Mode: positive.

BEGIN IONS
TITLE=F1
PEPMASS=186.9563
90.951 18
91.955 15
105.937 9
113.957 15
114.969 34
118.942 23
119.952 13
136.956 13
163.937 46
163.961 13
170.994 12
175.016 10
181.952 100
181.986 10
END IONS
Reads as inorganic or metal-containing ion. (p = 0.80). Elutes at 1.1 min.

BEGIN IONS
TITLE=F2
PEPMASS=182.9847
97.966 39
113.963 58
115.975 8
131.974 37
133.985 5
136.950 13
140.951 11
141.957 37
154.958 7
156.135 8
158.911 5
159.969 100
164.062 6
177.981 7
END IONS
Reads as inorganic or metal-containing ion. (p = 0.80). Elutes at 0.9 min.

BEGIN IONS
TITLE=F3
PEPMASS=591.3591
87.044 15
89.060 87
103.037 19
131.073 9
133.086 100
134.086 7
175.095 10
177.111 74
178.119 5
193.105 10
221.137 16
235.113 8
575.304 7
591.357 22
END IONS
[M+H]+ of C26H54O14, probably HO-PEG13-OH, OCCOCCOCCOCCOCCOCCOCCOCCOCCOCCOCCOCCOCCO. Likely class: Organooxygen compounds. (p = 0.88). Elutes at 1.1 min.
Possible structures for C26H54O14 [M+H]+ (probability): 88% HO-PEG13-OH, OCCOCCOCCOCCOCCOCCOCCOCCOCCOCCOCCOCCOCCO; 12% none of these
Fragment ions: 87.044 = C4H7O2+; 89.060 = C4H9O2+ (*CCOCCO); 133.086 = C6H13O3+ (*CCOCCOCCO); 175.095 = C8H15O4+; 177.111 = C8H17O4+ (*CCOCCOCCOCCO); 221.137 = C10H21O5+ (*CCOCCOCCOCCOCCO); 591.357 = C26H55O14+ (precursor)

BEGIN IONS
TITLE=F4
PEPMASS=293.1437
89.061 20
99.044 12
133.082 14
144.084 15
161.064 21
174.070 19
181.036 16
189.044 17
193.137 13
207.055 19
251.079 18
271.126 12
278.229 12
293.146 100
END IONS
Low-mass fragments fit 99.044 C5H7O2+. No confident formula. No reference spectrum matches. Elutes at 1.0 min.

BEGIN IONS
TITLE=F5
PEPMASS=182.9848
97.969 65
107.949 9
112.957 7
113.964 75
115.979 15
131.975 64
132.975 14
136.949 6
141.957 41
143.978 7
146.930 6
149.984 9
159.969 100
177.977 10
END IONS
Reads as inorganic or metal-containing ion. (p = 0.80). Elutes at 0.9 min.

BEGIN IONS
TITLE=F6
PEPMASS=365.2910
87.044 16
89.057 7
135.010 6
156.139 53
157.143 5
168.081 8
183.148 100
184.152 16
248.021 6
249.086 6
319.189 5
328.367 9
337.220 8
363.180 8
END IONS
Tentative composition C20H37N4O2+. Another ion of the same compound would help confirm this. (p = 0.65). Elutes at 1.3 min.
Fragment ions: 87.044 = C4H7O2+; 156.139 = C9H18NO+; 183.148 = C10H19N2O+

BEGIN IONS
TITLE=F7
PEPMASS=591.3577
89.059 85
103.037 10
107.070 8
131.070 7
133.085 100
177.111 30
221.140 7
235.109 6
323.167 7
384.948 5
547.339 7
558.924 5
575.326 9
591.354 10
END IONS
[M+H]+ of C26H54O14, probably HO-PEG13-OH, OCCOCCOCCOCCOCCOCCOCCOCCOCCOCCOCCOCCOCCO. Likely class: Organooxygen compounds. (p = 0.83). Elutes at 1.0 min.
Possible structures for C26H54O14 [M+H]+ (probability): 83% HO-PEG13-OH, OCCOCCOCCOCCOCCOCCOCCOCCOCCOCCOCCOCCOCCO; 17% none of these
Fragment ions: 89.059 = C4H9O2+ (*CCOCCO); 107.070 = C4H11O3+ (*OCCOCCO); 131.070 = C6H11O3+; 133.085 = C6H13O3+ (*CCOCCOCCO); 177.111 = C8H17O4+ (*CCOCCOCCOCCO); 575.326 = C25H51O14+ (CH4 lost); 591.354 = C26H55O14+ (precursor)

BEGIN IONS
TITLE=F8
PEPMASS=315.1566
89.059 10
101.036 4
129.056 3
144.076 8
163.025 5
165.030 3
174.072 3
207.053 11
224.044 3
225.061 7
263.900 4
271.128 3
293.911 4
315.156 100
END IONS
Tentative composition C17H24NaO4+. Elutes at 1.2 min.

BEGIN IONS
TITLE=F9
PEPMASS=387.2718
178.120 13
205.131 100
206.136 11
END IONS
Tentative composition C20H36N4NaO2+. This scan alone may not settle the call. (p = 0.74). Elutes at 1.1 min.
Fragment ions: 178.120 = C9H17NNaO+; 205.131 = C10H18N2NaO+

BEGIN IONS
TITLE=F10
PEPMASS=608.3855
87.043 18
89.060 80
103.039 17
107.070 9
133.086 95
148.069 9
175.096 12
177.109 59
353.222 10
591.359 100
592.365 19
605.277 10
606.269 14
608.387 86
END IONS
Neutral losses: NH3 to 591.359. Low-mass fragments fit 107.070 C4H11O3+, 103.039 C4H7O3+, 89.060 C4H9O2+. No confident formula. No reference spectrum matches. Elutes at 1.0 min.

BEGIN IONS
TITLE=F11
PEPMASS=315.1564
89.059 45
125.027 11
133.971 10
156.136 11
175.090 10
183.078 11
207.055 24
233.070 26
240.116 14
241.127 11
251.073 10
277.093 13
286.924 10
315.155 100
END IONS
Low-mass fragments fit 89.059 C4H9O2+. No confident formula. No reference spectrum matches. Elutes at 1.2 min.

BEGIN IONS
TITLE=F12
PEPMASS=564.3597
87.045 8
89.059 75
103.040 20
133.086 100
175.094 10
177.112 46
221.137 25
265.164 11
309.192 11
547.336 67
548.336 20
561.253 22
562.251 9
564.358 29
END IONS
[M+NH4]+ of C24H50O13, probably dodecaethylene glycol, OCCOCCOCCOCCOCCOCCOCCOCCOCCOCCOCCOCCO. This scan alone may not settle the call. (p = 0.76). Elutes at 0.8 min.
Possible structures for C24H50O13 [M+NH4]+ (probability): 76% dodecaethylene glycol, OCCOCCOCCOCCOCCOCCOCCOCCOCCOCCOCCOCCO; 6% COC(COCCOCCOCCOCCOCCOCCOCCOCCOCCOCCO)OC; 18% none of these
Fragment ions: 89.059 = C4H9O2+ (*CCOCCO); 133.086 = C6H13O3+ (*CCOCCOCCO); 177.112 = C8H17O4+ (*CCOCCOCCOCCO); 221.137 = C10H21O5+ (*CCOCCOCCOCCOCCO); 265.164 = C12H25O6+ (*CCOCCOCCOCCOCCOCCO); 309.192 = C17H27NO4+•; 564.358 = C24H54NO13+ (precursor)

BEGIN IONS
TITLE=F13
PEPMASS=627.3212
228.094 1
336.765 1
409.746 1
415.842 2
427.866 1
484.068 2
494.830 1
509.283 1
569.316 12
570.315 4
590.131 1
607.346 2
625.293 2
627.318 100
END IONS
No confident formula. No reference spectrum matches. Elutes at 1.3 min.

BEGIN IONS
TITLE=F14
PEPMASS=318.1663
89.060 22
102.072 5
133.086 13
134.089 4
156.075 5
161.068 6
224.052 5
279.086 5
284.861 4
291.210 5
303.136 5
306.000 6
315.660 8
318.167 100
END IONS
Low-mass fragments fit 133.086 C6H13O3+, 89.060 C4H9O2+. No confident formula. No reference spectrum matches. Elutes at 1.2 min.

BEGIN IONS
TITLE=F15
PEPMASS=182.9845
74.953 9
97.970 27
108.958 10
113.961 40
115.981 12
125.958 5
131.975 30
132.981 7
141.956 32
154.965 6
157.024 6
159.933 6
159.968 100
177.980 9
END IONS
Reads as inorganic or metal-containing ion. (p = 0.80). Elutes at 0.8 min.

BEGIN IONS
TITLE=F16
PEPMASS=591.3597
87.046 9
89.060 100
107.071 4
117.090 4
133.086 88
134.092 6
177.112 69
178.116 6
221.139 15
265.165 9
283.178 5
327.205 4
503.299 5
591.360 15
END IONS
[M+H]+ of C26H54O14, probably HO-PEG13-OH, OCCOCCOCCOCCOCCOCCOCCOCCOCCOCCOCCOCCOCCO. Likely class: Organooxygen compounds. This scan alone may not settle the call. (p = 0.77). Elutes at 1.2 min.
Possible structures for C26H54O14 [M+H]+ (probability): 77% HO-PEG13-OH, OCCOCCOCCOCCOCCOCCOCCOCCOCCOCCOCCOCCOCCO; 23% none of these
Fragment ions: 89.060 = C4H9O2+ (*CCOCCO); 133.086 = C6H13O3+ (*CCOCCOCCO); 177.112 = C8H17O4+ (*CCOCCOCCOCCO); 591.360 = C26H55O14+ (precursor)

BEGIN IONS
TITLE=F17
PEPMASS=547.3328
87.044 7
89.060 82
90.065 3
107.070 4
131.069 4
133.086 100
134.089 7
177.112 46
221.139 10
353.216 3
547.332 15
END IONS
[M+H]+ of C24H50O13, probably dodecaethylene glycol, OCCOCCOCCOCCOCCOCCOCCOCCOCCOCCOCCOCCO. Likely class: Organooxygen compounds. (p = 0.71). Elutes at 0.9 min.
Possible structures for C24H50O13 [M+H]+ (probability): 71% dodecaethylene glycol, OCCOCCOCCOCCOCCOCCOCCOCCOCCOCCOCCOCCO; 29% none of these
Fragment ions: 87.044 = C4H7O2+; 89.060 = C4H9O2+ (*CCOCCO); 107.070 = C4H11O3+ (*OCCOCCO); 133.086 = C6H13O3+ (*CCOCCOCCO); 177.112 = C8H17O4+ (*CCOCCOCCOCCO); 547.332 = C24H51O13+ (precursor)

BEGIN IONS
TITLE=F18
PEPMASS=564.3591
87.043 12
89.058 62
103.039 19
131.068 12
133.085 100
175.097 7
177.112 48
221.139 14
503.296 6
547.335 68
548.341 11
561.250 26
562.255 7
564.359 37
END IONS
[M+NH4]+ of C24H50O13, probably dodecaethylene glycol, OCCOCCOCCOCCOCCOCCOCCOCCOCCOCCOCCOCCO. This scan alone may not settle the call. (p = 0.76). Elutes at 0.8 min.
Possible structures for C24H50O13 [M+NH4]+ (probability): 76% dodecaethylene glycol, OCCOCCOCCOCCOCCOCCOCCOCCOCCOCCOCCOCCO; 6% COC(COCCOCCOCCOCCOCCOCCOCCOCCOCCOCCO)OC; 18% none of these
Fragment ions: 87.043 = C4H7O2+; 89.058 = C4H9O2+ (*CCOCCO); 103.039 = C4H7O3+; 133.085 = C6H13O3+ (*CCOCCOCCO); 175.097 = C8H15O4+; 177.112 = C8H17O4+ (*CCOCCOCCOCCO); 564.359 = C24H54NO13+ (precursor)

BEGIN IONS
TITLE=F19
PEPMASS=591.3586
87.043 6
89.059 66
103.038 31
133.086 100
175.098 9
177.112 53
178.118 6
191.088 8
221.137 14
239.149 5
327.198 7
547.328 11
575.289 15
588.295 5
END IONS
[M+H]+ of C26H54O14, probably HO-PEG13-OH, OCCOCCOCCOCCOCCOCCOCCOCCOCCOCCOCCOCCOCCO. Likely class: Organooxygen compounds. (p = 0.88). Elutes at 1.0 min.
Possible structures for C26H54O14 [M+H]+ (probability): 88% HO-PEG13-OH, OCCOCCOCCOCCOCCOCCOCCOCCOCCOCCOCCOCCOCCO; 12% none of these
Fragment ions: 87.043 = C4H7O2+; 89.059 = C4H9O2+ (*CCOCCO); 103.038 = C4H7O3+; 133.086 = C6H13O3+ (*CCOCCOCCO); 177.112 = C8H17O4+ (*CCOCCOCCOCCO); 221.137 = C10H21O5+ (*CCOCCOCCOCCOCCO); 547.328 = C24H51O13+ (C2H4O lost)

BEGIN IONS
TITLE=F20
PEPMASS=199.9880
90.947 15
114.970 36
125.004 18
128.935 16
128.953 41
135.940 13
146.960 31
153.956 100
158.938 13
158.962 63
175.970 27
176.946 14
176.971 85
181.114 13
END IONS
Reads as inorganic or metal-containing ion. (p = 0.80). Elutes at 1.1 min.

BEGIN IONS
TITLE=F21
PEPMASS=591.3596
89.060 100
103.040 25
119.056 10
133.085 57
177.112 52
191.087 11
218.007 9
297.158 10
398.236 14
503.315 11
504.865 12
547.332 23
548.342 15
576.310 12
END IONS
[M+H]+ of C26H54O14, probably HO-PEG13-OH, OCCOCCOCCOCCOCCOCCOCCOCCOCCOCCOCCOCCOCCO. (p = 0.83). Elutes at 0.9 min.
Possible structures for C26H54O14 [M+H]+ (probability): 83% HO-PEG13-OH, OCCOCCOCCOCCOCCOCCOCCOCCOCCOCCOCCOCCOCCO; 17% none of these
Fragment ions: 89.060 = C4H9O2+ (*CCOCCO); 133.085 = C6H13O3+ (*CCOCCOCCO); 177.112 = C8H17O4+ (*CCOCCOCCOCCO); 547.332 = C24H51O13+ (C2H4O lost)

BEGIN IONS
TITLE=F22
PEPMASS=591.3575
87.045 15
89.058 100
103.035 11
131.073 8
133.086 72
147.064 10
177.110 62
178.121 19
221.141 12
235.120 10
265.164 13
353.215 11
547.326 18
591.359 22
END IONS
[M+H]+ of C26H54O14, probably HO-PEG13-OH, OCCOCCOCCOCCOCCOCCOCCOCCOCCOCCOCCOCCOCCO. Likely class: Organooxygen compounds. (p = 0.83). Elutes at 1.0 min.
Possible structures for C26H54O14 [M+H]+ (probability): 83% HO-PEG13-OH, OCCOCCOCCOCCOCCOCCOCCOCCOCCOCCOCCOCCOCCO; 17% none of these
Fragment ions: 89.058 = C4H9O2+ (*CCOCCO); 133.086 = C6H13O3+ (*CCOCCOCCO); 147.064 = C6H11O4+; 265.164 = C12H25O6+ (*CCOCCOCCOCCOCCOCCO); 353.215 = C16H33O8+ (*CCOCCOCCOCCOCCOCCOCCOCCO); 591.359 = C26H55O14+ (precursor)

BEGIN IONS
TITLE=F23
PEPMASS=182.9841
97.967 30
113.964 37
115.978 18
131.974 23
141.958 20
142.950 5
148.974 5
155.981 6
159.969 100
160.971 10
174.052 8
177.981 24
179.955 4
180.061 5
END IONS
Reads as inorganic or metal-containing ion. (p = 0.80). Elutes at 0.9 min.

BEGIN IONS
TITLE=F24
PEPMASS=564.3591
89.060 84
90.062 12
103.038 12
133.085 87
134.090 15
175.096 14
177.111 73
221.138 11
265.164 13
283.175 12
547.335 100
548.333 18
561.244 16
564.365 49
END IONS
C24H50O13, seen as [M+NH4]+; assigned to dodecaethylene glycol, OCCOCCOCCOCCOCCOCCOCCOCCOCCOCCOCCOCCO. (p = 0.95). Elutes at 0.8 min.
Possible structures for C24H50O13 [M+NH4]+ (probability): 95% dodecaethylene glycol, OCCOCCOCCOCCOCCOCCOCCOCCOCCOCCOCCOCCO; 5% none of these
Fragment ions: 89.060 = C4H9O2+ (*CCOCCO); 133.085 = C6H13O3+ (*CCOCCOCCO); 175.096 = C8H15O4+; 177.111 = C8H17O4+ (*CCOCCOCCOCCO); 221.138 = C10H21O5+ (*CCOCCOCCOCCOCCO); 265.164 = C12H25O6+ (*CCOCCOCCOCCOCCOCCO); 283.175 = C12H27O7+ (*OCCOCCOCCOCCOCCOCCO)

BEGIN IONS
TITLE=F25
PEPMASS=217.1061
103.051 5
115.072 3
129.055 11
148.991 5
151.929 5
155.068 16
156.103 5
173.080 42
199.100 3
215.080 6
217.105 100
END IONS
Tentative composition C9H14N4NaO+. This scan alone may not settle the call. Elutes at 0.8 min.

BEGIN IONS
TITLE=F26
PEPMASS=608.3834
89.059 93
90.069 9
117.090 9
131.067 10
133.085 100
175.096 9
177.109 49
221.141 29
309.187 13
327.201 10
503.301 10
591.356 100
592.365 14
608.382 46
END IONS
Composition C26H58NO14+; not identified further. This scan alone may not settle the call. (p = 0.96). Elutes at 1.0 min.
Fragment ions: 89.059 = C4H9O2+; 117.090 = C6H13O2+; 133.085 = C6H13O3+; 175.096 = C8H15O4+; 221.141 = C13H19NO2+•; 327.201 = C14H31O8+; 591.356 = C26H55O14+ (NH3 lost); 608.382 = C26H58NO14+ (precursor)

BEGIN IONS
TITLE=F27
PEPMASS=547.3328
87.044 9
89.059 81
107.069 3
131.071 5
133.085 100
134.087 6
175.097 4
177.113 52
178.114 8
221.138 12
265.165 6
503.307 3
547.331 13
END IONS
[M+H]+ of C24H50O13, probably dodecaethylene glycol, OCCOCCOCCOCCOCCOCCOCCOCCOCCOCCOCCOCCO. Likely class: Organooxygen compounds. (p = 0.71). Elutes at 0.9 min.
Possible structures for C24H50O13 [M+H]+ (probability): 71% dodecaethylene glycol, OCCOCCOCCOCCOCCOCCOCCOCCOCCOCCOCCOCCO; 29% none of these
Fragment ions: 87.044 = C4H7O2+; 89.059 = C4H9O2+ (*CCOCCO); 133.085 = C6H13O3+ (*CCOCCOCCO); 221.138 = C10H21O5+ (*CCOCCOCCOCCOCCO); 547.331 = C24H51O13+ (precursor)

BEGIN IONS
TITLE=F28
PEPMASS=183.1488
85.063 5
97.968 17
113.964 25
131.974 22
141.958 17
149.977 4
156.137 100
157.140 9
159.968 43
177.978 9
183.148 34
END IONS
C10H19N2O+; most likely C10H18N2O as [M+H]+. No structure assigned. Elutes at 1.1 min.

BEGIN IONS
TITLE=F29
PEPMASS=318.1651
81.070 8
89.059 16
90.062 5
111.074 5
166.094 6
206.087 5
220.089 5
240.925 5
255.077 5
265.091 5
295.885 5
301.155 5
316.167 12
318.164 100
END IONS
Low-mass fragments fit 89.059 C4H9O2+, 81.070 C6H9+. No confident formula. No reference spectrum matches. Elutes at 1.2 min.

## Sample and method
Sample origin: Homo sapiens
Mass spectrometer: maXis
Preparation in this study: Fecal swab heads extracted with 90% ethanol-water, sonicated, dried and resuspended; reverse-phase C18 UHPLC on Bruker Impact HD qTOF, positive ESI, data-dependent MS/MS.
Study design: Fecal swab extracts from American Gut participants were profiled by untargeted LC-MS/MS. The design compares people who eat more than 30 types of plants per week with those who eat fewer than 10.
Material: feces (swab extract)
Extract: 90% ethanol-water
Data set: AMG Veg 500 09222016
